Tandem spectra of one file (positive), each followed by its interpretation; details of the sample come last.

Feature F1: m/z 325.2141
81.0702  1887 (C6H9+)
82.9895  908 (H4O3P+)
83.0859  1339 (C6H11+)
85.0650  5449 (C5H9O+)
86.0682  1586
93.0700  768 (C7H9+)
95.0856  1578 (C7H11+)
105.0702  776 (C8H9+)
107.0857  1313 (C8H11+)
109.1010  1313 (C8H13+)
113.0598  855 (C6H9O2+)
119.0856  897 (C9H11+)
121.1012  926 (C9H13+)
123.0806  740 (C8H11O+)
123.1170  1127 (C9H15+)
131.1068  10000 (C7H15O2+)
133.1014  987 (C10H13+)
135.1171  751 (C10H15+)
145.1013  760 (C11H13+)
147.1172  864 (C11H15+)
161.1330  890 (C12H17+)
177.1642  811 (C13H21+)
178.1674  1335
181.1225  652
207.1373  1812 (C13H19O2+)
209.1173  4709
213.0888  7036 (C7H18O5P+)
225.1490  759
230.1996  701
237.1119  3894
244.2142  645
254.1990  881
269.1391  1063
272.2087  1864
290.2198  1398
307.1701  641
Interpretation: Ion formula probably C15H34O5P+. A better scan would help confirm this. RT 614 s.

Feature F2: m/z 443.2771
80.9480  634
103.0754  10000 (C5H11O2+)
105.0333  432 (C7H5O+)
119.0856  445 (C9H11+)
131.1068  3550 (C7H15O2+)
153.0914  421 (C9H13O2+)
163.0757  585 (C10H11O2+)
164.0789  401
201.0522  7583 (C5H14O6P+)
385.1789  2861
443.2833  591
Interpretation: Ion formula probably C20H44O8P+. RT 615 s.

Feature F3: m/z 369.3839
324.3263  10000 (C21H42NO+)
369.3852  6484 (C23H49N2O+ precursor)
Interpretation: [M+H]+ of C23H48N2O; probably Stearamidopropyl dimethylamine, CCCCCCCCCCCCCCCCCC(=O)NCCCN(C)C or a near isomer. Class: Fatty Acyls. RT 623 s.
Possible structures for C23H48N2O [M+H]+ (probability): 74% Stearamidopropyl dimethylamine, CCCCCCCCCCCCCCCCCC(=O)NCCCN(C)C; 26% none of these

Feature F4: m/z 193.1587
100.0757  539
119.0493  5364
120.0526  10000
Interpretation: The ion is C13H21O+. Another ion of the same compound would help confirm this. Much of the strong signal is not assigned to this ion. RT 620 s.

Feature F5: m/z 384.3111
95.0492  9258 (C6H7O+)
109.1013  489 (C8H13+)
113.0598  8643 (C6H9O2+)
119.0856  413 (C9H11+)
121.1013  2180 (C9H13+)
127.1117  414 (C8H15O+)
145.1012  626 (C11H13+)
159.1170  463 (C12H15+)
161.1325  488 (C12H17+)
163.1119  570 (C11H15O+)
185.1326  1022 (C14H17+)
203.1431  1991 (C14H19O+)
221.1538  10000
239.1643  9292 (C14H23O3+)
339.2535  527 (C20H35O4+)
Interpretation: Ion formula probably C22H42NO4+. This spectrum alone may not be enough to confirm it. RT 614 s.

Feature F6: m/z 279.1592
79.0546  821 (C6H7+)
81.0701  1158 (C6H9+)
83.0857  1741 (C6H11+)
93.0701  1196 (C7H9+)
95.0856  550 (C7H11+)
97.1013  6768 (C7H13+)
107.0856  7524 (C8H11+)
109.1013  1142 (C8H13+)
111.0807  569 (C7H11O+)
111.1169  2070 (C8H15+)
121.1013  401 (C9H13+)
125.0962  10000 (C8H13O+)
135.0805  2893 (C9H11O+)
149.0233  577 (C8H5O3+)
151.1120  722 (C10H15O+)
153.0912  3215 (C9H13O2+)
157.1225  1022 (C9H17O2+)
171.1014  451 (C9H15O3+)
185.1177  726 (C10H17O3+)
203.1279  7002 (C10H19O4+)
219.1744  816
247.1699  586
Interpretation: Tentatively 1-O-methyl 9-O-phenyl nonanedioate, COC(=O)CCCCCCCC(=O)Oc1ccccc1 or a related isomer (C16H22O4, [M+H]+). RT 620 s.
Possible structures for C16H22O4 [M+H]+ (probability): 30% 1-O-methyl 9-O-phenyl nonanedioate, COC(=O)CCCCCCCC(=O)Oc1ccccc1; 70% none of these

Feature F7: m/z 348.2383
79.0545  883 (C6H7+)
81.0701  5786 (C6H9+)
83.0857  1104 (C6H11+)
85.0650  3386 (C5H9O+)
95.0492  3030 (C6H7O+)
95.0855  6841 (C7H11+)
97.0651  877 (C6H9O+)
97.1013  858 (C7H13+)
101.0599  5601 (C5H9O2+)
107.0856  1175 (C8H11+)
109.1012  1646 (C8H13+)
111.0443  1493 (C6H7O2+)
113.0598  8232 (C6H9O2+)
115.0756  1328 (C6H11O2+)
123.1169  846 (C9H15+)
125.0960  821 (C8H13O+)
127.0754  6826 (C7H11O2+)
129.0546  6240 (C6H9O3+)
131.0702  1864 (C6H11O3+)
135.1168  1990 (C10H15+)
137.0964  944 (C9H13O+)
137.1326  1788 (C10H17+)
143.0702  812 (C7H11O3+)
145.0861  3848 (C7H13O3+)
153.1274  2871 (C10H17O+)
161.0817  881 (C7H13O4+)
171.1381  1020 (C10H19O2+)
185.1538  3672 (C11H21O2+)
213.1483  3997 (C12H21O3+)
229.1435  3113 (C12H21O4+)
230.1470  5142
249.1844  2913 (C16H25O2+)
267.1956  10000 (C16H27O3+)
281.2119  1425
313.2186  1183
331.2311  2532
Interpretation: C17H34NO6+; most likely C17H30O6 as [M+NH4]+. No structure assigned. RT 623 s.

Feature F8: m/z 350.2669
81.0699  2131 (C6H9+)
83.0854  1537 (C6H11+)
93.0703  1312 (C7H9+)
95.0855  1987 (C7H11+)
97.0651  990 (C6H9O+)
97.1013  3933 (C7H13+)
103.0390  3833 (C4H7O3+)
107.0858  1492 (C8H11+)
109.1012  1642 (C8H13+)
111.0440  2878 (C6H7O2+)
115.0754  2220 (C6H11O2+)
115.1117  1182 (C7H15O+)
125.0961  3223 (C8H13O+)
129.0547  1979 (C6H9O3+)
137.1324  1011 (C10H17+)
143.0706  1228 (C7H11O3+)
143.1071  1039 (C8H15O2+)
147.1160  1256 (C11H15+)
157.1224  2805 (C9H17O2+)
161.0816  1225
173.1541  1992 (C10H21O2+)
177.1121  1803
187.0974  1372
193.1214  1093
201.1122  7778
215.1271  1063
227.1798  996 (C17H23+)
244.2144  2197
245.1389  1127
255.1752  1036
273.1869  1792
287.2007  3840
315.1943  2090
315.2332  2368
333.2063  2607
350.2688  10000 (C19H37NNaO3+ precursor)
Interpretation: Ion formula probably C19H37NNaO3+. Another ion of the same compound would help confirm this. RT 617 s.

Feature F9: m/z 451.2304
83.0493  1357 (C5H7O+)
83.0857  192 (C6H11+)
84.0205  148
84.0527  441
99.0442  2554 (C5H7O2+)
100.0475  876
101.0599  3613 (C5H9O2+)
102.0632  1000
117.0547  1302 (C5H9O3+)
118.0580  321
202.1513  205
451.2294  10000 (C22H36NaO8+ precursor)
Interpretation: Ion formula probably C22H36NaO8+. A better scan would help confirm this. RT 621 s.

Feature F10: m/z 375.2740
81.0700  1032 (C6H9+)
83.0857  839 (C6H11+)
85.0281  591 (C4H5O2+)
85.0648  970 (C5H9O+)
90.9766  1544
93.0700  1136 (C7H9+)
95.0857  1614 (C7H11+)
97.0648  1093 (C6H9O+)
97.1015  723 (C7H13+)
103.0751  553 (C5H11O2+)
105.0698  864 (C8H9+)
107.0855  1593 (C8H11+)
109.0645  696 (C7H9O+)
109.1013  2130 (C8H13+)
119.0852  1006 (C9H11+)
121.1012  880 (C9H13+)
122.0727  572
123.0802  909 (C8H11O+)
131.0852  1030 (C10H11+)
133.1015  765 (C10H13+)
137.0962  2947 (C9H13O+)
145.1006  995 (C11H13+)
147.1168  635 (C11H15+)
149.0970  548 (C10H13O+)
161.1332  536 (C12H17+)
175.1122  539 (C12H15O+)
187.1482  1190 (C14H19+)
199.1328  10000 (C11H19O3+)
201.1481  535 (C11H21O3+)
205.1589  4622 (C14H21O+)
231.0271  1059
236.9917  2883
248.1773  3435
343.1513  1387
343.1891  638
344.2160  562
Interpretation: Ion formula probably C20H39O6+. RT 624 s.

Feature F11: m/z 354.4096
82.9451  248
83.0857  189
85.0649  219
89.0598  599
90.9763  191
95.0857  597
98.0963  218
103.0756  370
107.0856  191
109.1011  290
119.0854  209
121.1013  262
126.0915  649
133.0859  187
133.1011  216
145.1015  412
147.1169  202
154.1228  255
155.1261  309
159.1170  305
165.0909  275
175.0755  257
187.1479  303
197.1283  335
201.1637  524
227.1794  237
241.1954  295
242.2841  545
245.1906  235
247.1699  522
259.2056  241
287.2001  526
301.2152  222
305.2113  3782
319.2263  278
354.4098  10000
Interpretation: Fragments with one fitting formula: 154.1228 C9H16NO+, 147.1169 C11H15+, 145.1015 C11H13+, 133.1011 C10H13+, 126.0915 C7H12NO+, 121.1013 C9H13+, 119.0854 C9H11+, 109.1011 C8H13+, 107.0856 C8H11+, 103.0756 C5H11O2+, 98.0963 C6H12N+, 95.0857 C7H11+, 89.0598 C4H9O2+, 85.0649 C5H9O+. RT 625 s.

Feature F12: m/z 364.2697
81.0702  1070 (C6H9+)
83.0494  592 (C5H7O+)
83.0857  527 (C6H11+)
91.0541  469 (C7H7+)
93.0700  708 (C7H9+)
95.0855  681 (C7H11+)
97.1013  771 (C7H13+)
98.0966  963 (C6H12N+)
99.0805  467 (C6H11O+)
101.0599  2396 (C5H9O2+)
107.0859  1219 (C8H11+)
109.1014  596 (C8H13+)
111.0442  2625 (C6H7O2+)
121.1014  525 (C9H13+)
125.0962  4282 (C8H13O+)
126.0914  2529 (C7H12NO+)
126.0998  406
127.0950  558
129.0547  3406 (C6H9O3+)
133.1015  588 (C10H13+)
143.1068  740 (C8H15O2+)
147.0655  2386 (C6H11O4+)
153.0913  410 (C9H13O2+)
155.0702  1072 (C8H11O3+)
167.1069  738 (C10H15O2+)
173.0814  1969 (C8H13O4+)
185.1174  2690 (C10H17O3+)
210.9980  1233
217.1072  4119
241.1800  440
291.0016  1461
301.2150  661
323.1232  10000
329.2111  472
347.0641  814
347.2224  569
Interpretation: Ion formula probably C18H38NO6+. RT 613 s.

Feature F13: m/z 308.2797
85.1014  4946 (C6H13+)
89.0599  7246
107.0703  419 (C4H11O3+)
133.0861  2563
151.0967  10000 (C6H15O4+)
291.2533  3608 (C16H35O4+)
Interpretation: Tentatively 2-[2-(2-decoxyethoxy)ethoxy]ethanol, CCCCCCCCCCOCCOCCOCCO or a related isomer (C16H34O4, [M+NH4]+). Class: Organooxygen compounds. RT 615 s.
Possible structures for C16H34O4 [M+NH4]+ (probability): 56% 2-[2-(2-decoxyethoxy)ethoxy]ethanol, CCCCCCCCCCOCCOCCOCCO; 11% 2-[2-[2-(8-methylnonoxy)ethoxy]ethoxy]ethanol, CC(C)CCCCCCCOCCOCCOCCO; 33% none of these

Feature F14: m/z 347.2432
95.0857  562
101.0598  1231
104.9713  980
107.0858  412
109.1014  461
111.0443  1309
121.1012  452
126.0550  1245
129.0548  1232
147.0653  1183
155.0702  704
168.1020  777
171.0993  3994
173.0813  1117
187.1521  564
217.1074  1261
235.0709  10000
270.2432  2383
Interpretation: The ion is C18H35O6+. A better scan would help confirm this. Much of the strong signal is not assigned to this ion. RT 612 s.

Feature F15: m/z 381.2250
75.9379  279
80.9480  395
81.0699  723 (C6H9+)
83.0857  1050 (C6H11+)
85.0650  489 (C5H9O+)
93.0700  507 (C7H9+)
95.0492  463 (C6H7O+)
95.0854  643 (C7H11+)
105.0700  663 (C8H9+)
107.0856  920 (C8H11+)
109.0644  387 (C7H9O+)
109.0923  348
109.1012  635 (C8H13+)
111.0805  568 (C7H11O+)
119.0854  707 (C9H11+)
121.1011  882 (C9H13+)
123.0802  934 (C8H11O+)
125.0961  617 (C8H13O+)
126.0909  539
127.0758  434 (C7H11O2+)
129.0478  1371
133.0645  457 (C9H9O+)
133.1013  538 (C10H13+)
136.9571  406
137.0955  425 (C9H13O+)
145.0424  2126
153.0905  385 (C9H13O2+)
157.1012  459 (C12H13+)
163.0750  554 (C10H11O2+)
173.0971  445 (C12H13O+)
175.1123  571 (C12H15O+)
241.1573  444
323.1219  1036
363.3179  659
381.2234  10000 (C19H34NaO6+ precursor)
Interpretation: C19H34NaO6+; most likely C19H34O6 as [M+Na]+. No structure assigned. Class: Fatty Acyls. Another ion of the same compound would help confirm this. RT 617 s.

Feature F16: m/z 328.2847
81.0701  535 (C6H9+)
83.0857  654 (C6H11+)
95.0856  1320 (C7H11+)
97.1013  665 (C7H13+)
109.1013  1055 (C8H13+)
133.1013  476 (C10H13+)
175.1483  2917 (C13H19+)
193.1588  2115
211.1694  1220 (C13H23O2+)
228.1961  10000 (C13H26NO2+)
Interpretation: The ion is C19H38NO3+. A better scan would help confirm this. RT 619 s.

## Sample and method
Source given for the study: environmental samples
MS platform: Q Exactive
Study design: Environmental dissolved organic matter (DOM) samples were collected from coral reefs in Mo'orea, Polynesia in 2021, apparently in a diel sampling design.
Setting: coral reef
Material: reef water dissolved organic matter
Study: Moorea2021 Diel PearlJam Recharge
Tags: Coral reefs, DOM
